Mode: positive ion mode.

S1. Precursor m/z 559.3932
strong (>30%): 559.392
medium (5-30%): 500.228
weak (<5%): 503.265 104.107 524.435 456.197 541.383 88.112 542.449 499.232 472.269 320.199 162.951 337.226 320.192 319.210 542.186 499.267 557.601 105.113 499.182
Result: Fragments with one fitting formula: 104.107 C5H14NO+, 88.112 C5H14N+. RT 1.2 min.

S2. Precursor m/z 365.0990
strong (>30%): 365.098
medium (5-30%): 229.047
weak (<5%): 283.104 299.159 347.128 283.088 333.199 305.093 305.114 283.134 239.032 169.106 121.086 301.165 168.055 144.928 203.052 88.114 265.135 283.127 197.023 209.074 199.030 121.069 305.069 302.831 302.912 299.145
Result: Best ion formula, uncertain: C19H18NaO6+. RT 0.4 min.
Annotated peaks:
229.047 C11H10NaO4+ (C8H8O2 lost)
239.032 C12H8NaO4+ (C7H10O2 lost)
365.098 C19H18NaO6+ precursor

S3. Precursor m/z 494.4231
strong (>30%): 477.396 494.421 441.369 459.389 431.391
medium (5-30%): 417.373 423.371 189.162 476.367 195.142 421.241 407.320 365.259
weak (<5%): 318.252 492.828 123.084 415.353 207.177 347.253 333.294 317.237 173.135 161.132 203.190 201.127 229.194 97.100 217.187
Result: Best ion formula, uncertain: C30H56NO4+. This scan alone may not settle the call. RT 2.6 min.
Chance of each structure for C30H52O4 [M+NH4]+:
Fasciculol A, CC(CCC(O)C(C)(C)O)C1CCC2(C)C3=C(CCC12C)C1(C)CC(O)C(O)C(C)(C)C1CC3: 0.13
Aeruginosol C, CC(CCC(O)C(C)(C)O)C1CCC2(C)C3CCC4C(C)(CC(O)C(O)C4(C)C)C3=CCC12C: 0.08
not listed: 0.79
Annotated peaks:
417.373 C28H49O2+ (C2H7NO2 lost)
431.391 C29H51O2+ (CH5NO2 lost)
477.396 C30H53O4+ (NH3 lost)
494.421 C30H56NO4+ precursor

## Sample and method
Organism or sample type: Homo sapiens
Treatment: rest
Clinical group: scleroderma, low risk of PAH
Material: plasma
Method: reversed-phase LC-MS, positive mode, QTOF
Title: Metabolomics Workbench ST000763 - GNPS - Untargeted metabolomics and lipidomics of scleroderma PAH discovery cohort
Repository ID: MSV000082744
